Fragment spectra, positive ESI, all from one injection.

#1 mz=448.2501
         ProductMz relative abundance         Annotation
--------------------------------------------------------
           91.0538                  3
          109.0993                  6
          122.0265                 19        C3H8NO2S+
          128.0620                  3
          129.0727                  3
          155.0870                  3
          157.1034                  5
          159.1182                  7          C12H15+
          173.0979                  4
          173.1342                  8
          202.1616                  3
          267.2058                  3
          306.2816                 13
          311.1800                  4
          311.2583                100        C19H35O3+
          327.2309                  4        C22H31O2+
          415.3240                  8
          436.4945                  3
          445.3046                  9
          446.2395                  9
          446.3067                 10
          448.2473                 29        precursor
Interpretation: Tentative composition C25H38NO4S+. This scan alone may not settle the call. Elutes at 6.7 min.

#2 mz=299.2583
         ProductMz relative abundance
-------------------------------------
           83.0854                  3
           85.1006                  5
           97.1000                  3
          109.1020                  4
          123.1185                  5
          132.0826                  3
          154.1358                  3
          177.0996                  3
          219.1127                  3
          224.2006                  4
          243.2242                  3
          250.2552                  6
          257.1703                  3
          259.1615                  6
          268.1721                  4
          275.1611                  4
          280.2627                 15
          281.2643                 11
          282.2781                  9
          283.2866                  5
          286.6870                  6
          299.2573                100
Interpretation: Tentative composition C18H35O3+. Elutes at 6.7 min.

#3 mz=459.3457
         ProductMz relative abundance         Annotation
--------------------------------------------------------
           95.0855                 12           C7H11+
          109.1012                 15           C8H13+
          147.1164                 21          C11H15+
          159.1174                 17          C12H15+
          161.1372                 18
          163.1485                 12          C12H19+
          173.1357                 15
          175.1502                 25
          177.1630                 24          C13H21+
          187.1453                 23
          201.1667                 25
          233.1521                 23
          247.1694                 14        C16H23O2+
          285.2422                100        C17H33O3+
          286.2448                 12
          377.3210                 12 C28H41+ (loss of CH6O4)
          423.3196                 17
          439.3626                 19
          441.3357                 27 C29H45O3+ (loss of H2O)
          457.2884                 28
          457.3607                 27
          459.3424                 28        precursor
Interpretation: Ion C29H47O4+, likely [M+H]+ of C29H46O4; structure open. This scan alone may not settle the call. Elutes at 6.8 min.
Candidates for C29H46O4 [M+H]+, with the chance of each: CC1CCCC2(C(=O)O)CCC3(C)C(=CCC4C5(C)CC(O)C(O)C(C)(C)C5CCC43C)C12: 6%; CC1(O)CCC2(C(=O)O)CCC3(C)C(=CCC4C5(C)CCC(O)C(C)(C)C5CCC43C)C2C1: 4%; something else: 90%

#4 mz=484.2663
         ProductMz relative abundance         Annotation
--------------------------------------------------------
           88.0394                 11         C3H6NO2+
          106.0492                 12         C3H8NO3+
          155.0113                  9         C3H8O5P+
          173.0218                  4        C3H10O6P+
          184.0759                  5        C12H10NO+
          299.2592                100        C18H35O3+
          300.2597                 14
          312.2521                  6       C18H34NO3+
          379.2231                 18       C18H36O6P+
          466.2556                 18 C21H41NO8P+ (loss of H2O)
          482.3296                  5
          484.2662                 24        precursor
Interpretation: Tentatively the lipid LPS 15:0 (C21H42NO9P, [M+H]+). Elutes at 6.8 min.

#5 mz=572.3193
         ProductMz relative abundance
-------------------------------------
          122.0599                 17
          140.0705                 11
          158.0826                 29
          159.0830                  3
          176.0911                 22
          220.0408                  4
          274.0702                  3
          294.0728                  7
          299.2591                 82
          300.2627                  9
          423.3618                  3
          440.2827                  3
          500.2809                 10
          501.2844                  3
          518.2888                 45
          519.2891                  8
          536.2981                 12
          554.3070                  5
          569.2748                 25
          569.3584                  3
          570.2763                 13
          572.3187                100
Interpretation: Losses from the precursor: 2 H2O to 536.2981, 3 H2O to 518.2888. Formula: undetermined. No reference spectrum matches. Elutes at 6.8 min.

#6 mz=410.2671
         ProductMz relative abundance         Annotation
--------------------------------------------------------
          119.0853                  5           C9H11+
          121.1033                  3
          155.0103                  4         C3H8O5P+
          156.0174                  4
          159.1168                  3          C12H15+
          177.1630                  4          C13H21+
          201.1702                  4
          202.1704                  3
          238.2536                 37         C16H32N+
          239.1667                  3
          239.2590                  8
          256.2672                  6
          257.2708                  4
          264.2454                  3
          336.2314                  5 C16H35NO4P+ (loss of C3H6O2)
          339.2648                  3 C17H40O4P+ (loss of C2HNO2)
          391.2710                  3
          392.2607                  8
          395.2955                  3
          402.7953                  3
          408.3167                  5
          410.2661                100        precursor
Interpretation: Likely the lipid LPE O-14:1 (C19H40NO6P, [M+H]+). This scan alone may not settle the call. Elutes at 6.8 min.

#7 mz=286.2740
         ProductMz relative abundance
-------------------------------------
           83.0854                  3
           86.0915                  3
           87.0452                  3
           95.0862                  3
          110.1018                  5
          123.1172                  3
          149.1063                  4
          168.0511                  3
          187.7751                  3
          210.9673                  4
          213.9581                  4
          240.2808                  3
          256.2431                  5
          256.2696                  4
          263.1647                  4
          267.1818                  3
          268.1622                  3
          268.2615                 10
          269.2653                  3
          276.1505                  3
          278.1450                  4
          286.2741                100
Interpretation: Ion formula C17H36NO2+; adduct and structure open. Elutes at 6.9 min.

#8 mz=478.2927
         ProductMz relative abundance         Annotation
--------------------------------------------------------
          184.0729                 24       C5H15NO4P+
          306.2793                100        C20H36NO+
          307.2813                 17
          335.2577                  3
          476.2674                  5
          476.3866                  4
Interpretation: [M+H]+ of C23H44NO7P; a weak lead is GP-NAE 18:2, CCCCCC=CCC=CCCCCCCCC(=O)NCCOP(=O)(O)OCC(O)CO or something close to it. Class: Glycerophospholipids. Elutes at 6.9 min.
Candidates for C23H44NO7P [M+H]+, with the chance of each: GP-NAE 18:2, CCCCCC=CCC=CCCCCCCCC(=O)NCCOP(=O)(O)OCC(O)CO: 57%; something else: 43%

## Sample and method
Species: Mus musculus
MS platform: maXis
Preparation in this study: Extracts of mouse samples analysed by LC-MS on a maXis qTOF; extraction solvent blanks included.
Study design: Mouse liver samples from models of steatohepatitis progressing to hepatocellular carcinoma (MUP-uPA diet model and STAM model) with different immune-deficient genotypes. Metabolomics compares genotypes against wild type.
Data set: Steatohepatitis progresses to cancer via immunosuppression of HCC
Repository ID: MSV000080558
